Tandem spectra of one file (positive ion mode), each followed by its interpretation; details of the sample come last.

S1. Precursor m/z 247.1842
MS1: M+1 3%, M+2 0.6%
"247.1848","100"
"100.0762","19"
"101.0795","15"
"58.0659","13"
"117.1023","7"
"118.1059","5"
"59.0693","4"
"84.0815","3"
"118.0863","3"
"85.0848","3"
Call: By mass alone: 117.1023 C5H13N2O+, 100.0762 C5H10NO+, 84.0815 C5H10N+, 58.0659 C3H8N+. Often a marker: 84.0815 (lysine or pipecolate immonium); isomers are possible. Elutes at 18.3 min.

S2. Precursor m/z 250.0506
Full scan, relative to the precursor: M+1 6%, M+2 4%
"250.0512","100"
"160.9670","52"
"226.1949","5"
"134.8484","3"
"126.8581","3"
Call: Reads as inorganic or metal-containing ion. Elutes at 25.3 min.

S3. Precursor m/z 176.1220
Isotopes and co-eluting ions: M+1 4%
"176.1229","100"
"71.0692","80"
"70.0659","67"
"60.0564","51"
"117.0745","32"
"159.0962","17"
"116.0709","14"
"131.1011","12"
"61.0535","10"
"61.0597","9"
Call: Neutral losses: NH3 to 159.0962, CH3NO to 131.1011. By mass alone: 70.0659 C4H8N+. Often a marker: 70.0659 (proline immonium); isomers are possible. Elutes at 19.9 min.

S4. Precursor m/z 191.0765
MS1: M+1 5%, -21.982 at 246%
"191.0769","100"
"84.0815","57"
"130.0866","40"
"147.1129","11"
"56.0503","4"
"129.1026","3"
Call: No annotation. Elutes at 19.1 min.

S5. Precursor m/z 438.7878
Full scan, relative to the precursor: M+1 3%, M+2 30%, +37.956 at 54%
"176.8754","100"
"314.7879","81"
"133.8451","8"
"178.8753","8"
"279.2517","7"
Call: Reads as inorganic or metal-containing ion. Elutes at 25.4 min.

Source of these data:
Organism: Mus musculus
MS platform: Thermo Q Exactive HF hybrid Orbitrap
Treatment: vehicle (PBS)
Method: HILIC; SeQuant ZIC-pHILIC (150 x 2.1mm, 5um)
Health: normal control
Material: Retina
Strain: C57BL/6J
Time: postnatal day 10
Extract: 80% methanol
Data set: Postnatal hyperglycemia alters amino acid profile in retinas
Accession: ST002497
